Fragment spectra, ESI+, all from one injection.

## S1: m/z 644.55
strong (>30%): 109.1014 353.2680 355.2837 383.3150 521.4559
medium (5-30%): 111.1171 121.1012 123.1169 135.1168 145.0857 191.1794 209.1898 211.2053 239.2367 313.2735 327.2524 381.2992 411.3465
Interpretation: By mass alone: 145.0857 C7H13O3+, 135.1168 C10H15+, 123.1169 C9H15+, 111.1171 C8H15+, 109.1014 C8H13+. Retention time: 517 s.

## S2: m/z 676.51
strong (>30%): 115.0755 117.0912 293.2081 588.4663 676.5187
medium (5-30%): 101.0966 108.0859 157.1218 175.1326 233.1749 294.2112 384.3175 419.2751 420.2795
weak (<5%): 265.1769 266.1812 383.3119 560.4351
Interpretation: By mass alone: 157.1218 C9H17O2+, 117.0912 C6H13O2+, 115.0755 C6H11O2+, 101.0966 C6H13O+. Retention time: 529 s.

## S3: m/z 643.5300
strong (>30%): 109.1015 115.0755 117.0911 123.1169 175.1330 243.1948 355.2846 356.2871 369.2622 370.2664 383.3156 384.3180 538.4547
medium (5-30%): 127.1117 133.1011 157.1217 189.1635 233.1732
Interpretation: By mass alone: 157.1217 C9H17O2+, 133.1011 C10H13+, 127.1117 C8H15O+, 123.1169 C9H15+, 117.0911 C6H13O2+, 115.0755 C6H11O2+, 109.1015 C8H13+. Retention time: 517 s.

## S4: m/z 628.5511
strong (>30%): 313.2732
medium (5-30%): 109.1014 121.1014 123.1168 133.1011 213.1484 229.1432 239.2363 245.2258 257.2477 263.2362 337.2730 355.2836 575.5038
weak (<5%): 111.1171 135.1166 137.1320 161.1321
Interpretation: By mass alone: 133.1011 C10H13+, 123.1168 C9H15+, 109.1014 C8H13+. Retention time: 526 s.

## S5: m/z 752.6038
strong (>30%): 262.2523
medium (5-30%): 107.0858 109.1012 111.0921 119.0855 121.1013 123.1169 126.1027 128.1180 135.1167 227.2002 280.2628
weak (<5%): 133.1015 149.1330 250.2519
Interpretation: By mass alone: 135.1167 C10H15+, 128.1180 C6H14N3+, 126.1027 C6H12N3+, 123.1169 C9H15+, 119.0855 C9H11+, 111.0921 C6H11N2+, 109.1012 C8H13+, 107.0858 C8H11+. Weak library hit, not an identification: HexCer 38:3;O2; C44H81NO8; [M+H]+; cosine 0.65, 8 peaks. Retention time: 516 s.

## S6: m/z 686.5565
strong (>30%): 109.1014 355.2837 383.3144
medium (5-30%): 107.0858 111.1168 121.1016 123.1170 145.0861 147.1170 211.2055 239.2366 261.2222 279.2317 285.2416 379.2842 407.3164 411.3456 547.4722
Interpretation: By mass alone: 147.1170 C11H15+, 145.0861 C7H13O3+, 123.1170 C9H15+, 111.1168 C8H15+, 109.1014 C8H13+, 107.0858 C8H11+. Retention time: 517 s.

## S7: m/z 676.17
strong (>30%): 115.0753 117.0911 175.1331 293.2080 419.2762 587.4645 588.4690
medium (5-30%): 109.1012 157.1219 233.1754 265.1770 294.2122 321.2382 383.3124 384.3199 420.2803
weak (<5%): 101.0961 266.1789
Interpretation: By mass alone: 157.1219 C9H17O2+, 117.0911 C6H13O2+, 115.0753 C6H11O2+, 109.1012 C8H13+. Retention time: 529 s.

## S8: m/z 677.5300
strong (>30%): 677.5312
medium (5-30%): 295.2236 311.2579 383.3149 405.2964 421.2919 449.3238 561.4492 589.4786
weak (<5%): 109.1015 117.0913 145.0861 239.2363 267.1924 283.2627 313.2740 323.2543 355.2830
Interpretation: By mass alone: 145.0861 C7H13O3+, 117.0913 C6H13O2+, 109.1015 C8H13+. Retention time: 529 s.

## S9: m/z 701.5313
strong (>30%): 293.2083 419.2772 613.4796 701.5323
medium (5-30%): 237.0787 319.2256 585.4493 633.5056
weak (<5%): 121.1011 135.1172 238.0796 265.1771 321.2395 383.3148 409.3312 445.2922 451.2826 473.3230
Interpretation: By mass alone: 135.1172 C10H15+. Retention time: 527 s.

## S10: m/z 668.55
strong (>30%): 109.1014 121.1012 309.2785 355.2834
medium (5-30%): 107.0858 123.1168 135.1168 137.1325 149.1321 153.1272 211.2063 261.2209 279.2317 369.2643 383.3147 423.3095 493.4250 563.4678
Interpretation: By mass alone: 153.1272 C10H17O+, 149.1321 C11H17+, 137.1325 C10H17+, 135.1168 C10H15+, 123.1168 C9H15+, 109.1014 C8H13+, 107.0858 C8H11+. Retention time: 524 s.

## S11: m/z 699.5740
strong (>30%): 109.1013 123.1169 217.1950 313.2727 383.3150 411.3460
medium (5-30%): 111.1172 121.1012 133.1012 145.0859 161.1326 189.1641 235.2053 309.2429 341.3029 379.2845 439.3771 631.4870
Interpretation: By mass alone: 161.1326 C12H17+, 145.0859 C7H13O3+, 133.1012 C10H13+, 123.1169 C9H15+, 111.1172 C8H15+, 109.1013 C8H13+. Retention time: 516 s.

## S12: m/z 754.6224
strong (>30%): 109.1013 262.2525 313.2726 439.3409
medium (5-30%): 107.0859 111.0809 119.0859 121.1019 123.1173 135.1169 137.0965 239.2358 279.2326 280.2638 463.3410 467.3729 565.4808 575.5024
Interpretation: By mass alone: 137.0965 C9H13O+, 135.1169 C10H15+, 123.1173 C9H15+, 119.0859 C9H11+, 111.0809 C7H11O+, 109.1013 C8H13+, 107.0859 C8H11+. Retention time: 525 s.

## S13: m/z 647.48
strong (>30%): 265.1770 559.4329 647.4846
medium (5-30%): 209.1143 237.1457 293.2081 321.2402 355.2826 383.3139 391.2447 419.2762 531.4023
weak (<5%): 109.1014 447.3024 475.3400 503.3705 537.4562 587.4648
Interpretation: By mass alone: 109.1014 C8H13+. Retention time: 517 s.

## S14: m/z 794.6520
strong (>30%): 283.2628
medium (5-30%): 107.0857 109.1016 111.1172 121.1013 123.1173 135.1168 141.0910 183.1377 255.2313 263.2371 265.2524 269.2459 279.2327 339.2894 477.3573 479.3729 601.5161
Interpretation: By mass alone: 141.0910 C8H13O2+, 135.1168 C10H15+, 123.1173 C9H15+, 111.1172 C8H15+, 109.1016 C8H13+, 107.0857 C8H11+. Retention time: 527 s.

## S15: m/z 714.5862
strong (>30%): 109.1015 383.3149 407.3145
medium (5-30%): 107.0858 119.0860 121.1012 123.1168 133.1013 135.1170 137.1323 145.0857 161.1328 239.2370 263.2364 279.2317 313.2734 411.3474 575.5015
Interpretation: By mass alone: 161.1328 C12H17+, 145.0857 C7H13O3+, 137.1323 C10H17+, 135.1170 C10H15+, 133.1013 C10H13+, 123.1168 C9H15+, 119.0860 C9H11+, 109.1015 C8H13+, 107.0858 C8H11+. Retention time: 529 s.

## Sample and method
Listed for the study as a whole: Homo sapiens, Felis catus
Acquired on: qExactive
This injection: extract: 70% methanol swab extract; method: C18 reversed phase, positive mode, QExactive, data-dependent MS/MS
Study: Fermentation Festival Samples GNPS
Keywords: Fermentation
MassIVE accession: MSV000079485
